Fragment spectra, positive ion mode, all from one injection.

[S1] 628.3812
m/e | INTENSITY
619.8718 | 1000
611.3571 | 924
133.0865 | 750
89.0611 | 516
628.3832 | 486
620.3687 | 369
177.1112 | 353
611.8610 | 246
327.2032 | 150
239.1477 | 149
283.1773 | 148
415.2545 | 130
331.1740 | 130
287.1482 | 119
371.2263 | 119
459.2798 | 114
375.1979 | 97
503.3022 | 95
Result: Losses from the precursor: NH3 to 611.3571. Small ions: 89.0611 C4H9O2+. Commonly read as 89.0611 (polyethylene glycol unit), though other structures fit. Elutes at 2.7 min.

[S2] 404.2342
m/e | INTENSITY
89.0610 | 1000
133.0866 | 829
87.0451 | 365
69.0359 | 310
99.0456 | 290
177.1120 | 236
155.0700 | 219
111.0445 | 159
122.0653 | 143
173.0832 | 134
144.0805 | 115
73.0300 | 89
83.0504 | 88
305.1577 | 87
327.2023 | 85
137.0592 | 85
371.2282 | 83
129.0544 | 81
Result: Small ions: 99.0456 C5H7O2+, 89.0610 C4H9O2+, 87.0451 C4H7O2+, 83.0504 C5H7O+, 73.0300 C3H5O2+. Commonly read as 89.0610 (polyethylene glycol unit), though other structures fit. Elutes at 2.7 min.

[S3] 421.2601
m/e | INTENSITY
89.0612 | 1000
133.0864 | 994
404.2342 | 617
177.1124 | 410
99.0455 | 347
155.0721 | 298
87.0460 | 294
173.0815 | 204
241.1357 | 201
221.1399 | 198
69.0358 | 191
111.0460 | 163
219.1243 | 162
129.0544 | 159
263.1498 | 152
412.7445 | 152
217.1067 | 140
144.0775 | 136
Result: Small ions: 99.0455 C5H7O2+, 89.0612 C4H9O2+. Commonly read as 89.0612 (polyethylene glycol unit), though other structures fit. Elutes at 2.6 min.

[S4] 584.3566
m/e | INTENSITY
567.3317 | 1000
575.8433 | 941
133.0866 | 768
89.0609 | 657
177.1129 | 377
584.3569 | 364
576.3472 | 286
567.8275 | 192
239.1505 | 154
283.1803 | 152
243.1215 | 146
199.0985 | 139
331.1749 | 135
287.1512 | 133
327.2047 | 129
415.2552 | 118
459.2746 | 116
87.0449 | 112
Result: Losses from the precursor: NH3 to 567.3317. Small ions: 89.0609 C4H9O2+, 87.0449 C4H7O2+. Commonly read as 89.0609 (polyethylene glycol unit), though other structures fit. Elutes at 2.6 min.

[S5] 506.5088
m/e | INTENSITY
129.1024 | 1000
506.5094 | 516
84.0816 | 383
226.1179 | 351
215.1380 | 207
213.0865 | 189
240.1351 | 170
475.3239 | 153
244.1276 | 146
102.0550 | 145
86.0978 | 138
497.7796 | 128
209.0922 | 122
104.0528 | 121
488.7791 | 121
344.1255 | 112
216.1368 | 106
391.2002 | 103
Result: Small ions: 102.0550 C4H8NO2+, 86.0978 C5H12N+, 84.0816 C5H10N+. Commonly read as 84.0816 (lysine or pipecolate immonium), though other structures fit. Elutes at 2.7 min.

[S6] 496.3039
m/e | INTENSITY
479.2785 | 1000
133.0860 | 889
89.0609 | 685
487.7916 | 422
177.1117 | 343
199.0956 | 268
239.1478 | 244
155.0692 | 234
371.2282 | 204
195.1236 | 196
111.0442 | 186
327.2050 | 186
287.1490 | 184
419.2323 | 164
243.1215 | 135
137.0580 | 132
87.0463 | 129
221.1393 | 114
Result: Losses from the precursor: NH3 to 479.2785. Small ions: 89.0609 C4H9O2+. Commonly read as 89.0609 (polyethylene glycol unit), though other structures fit. Elutes at 2.6 min.

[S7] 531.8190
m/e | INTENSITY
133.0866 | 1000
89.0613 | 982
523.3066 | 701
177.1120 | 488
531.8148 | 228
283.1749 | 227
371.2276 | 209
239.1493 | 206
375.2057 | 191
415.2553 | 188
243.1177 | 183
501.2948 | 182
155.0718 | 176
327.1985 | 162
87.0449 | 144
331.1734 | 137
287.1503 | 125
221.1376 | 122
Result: Small ions: 89.0613 C4H9O2+, 87.0449 C4H7O2+. Commonly read as 89.0613 (polyethylene glycol unit), though other structures fit. Elutes at 2.7 min.

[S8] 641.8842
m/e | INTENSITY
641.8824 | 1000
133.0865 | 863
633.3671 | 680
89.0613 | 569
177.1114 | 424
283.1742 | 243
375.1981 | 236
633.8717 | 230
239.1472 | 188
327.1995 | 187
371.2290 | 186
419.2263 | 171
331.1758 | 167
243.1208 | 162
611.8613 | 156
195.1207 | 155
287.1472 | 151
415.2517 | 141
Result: Small ions: 89.0613 C4H9O2+. Commonly read as 89.0613 (polyethylene glycol unit), though other structures fit. Elutes at 2.6 min.

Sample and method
Organism: Homo sapiens
Mass spectrometer: Q-Tof Premier
Study design: Serum metabolomics of human samples analysed by LC-MS on a Q-Tof Premier.
This injection: method: Q-Tof Premier; material: serum
Project: serum metabolomics
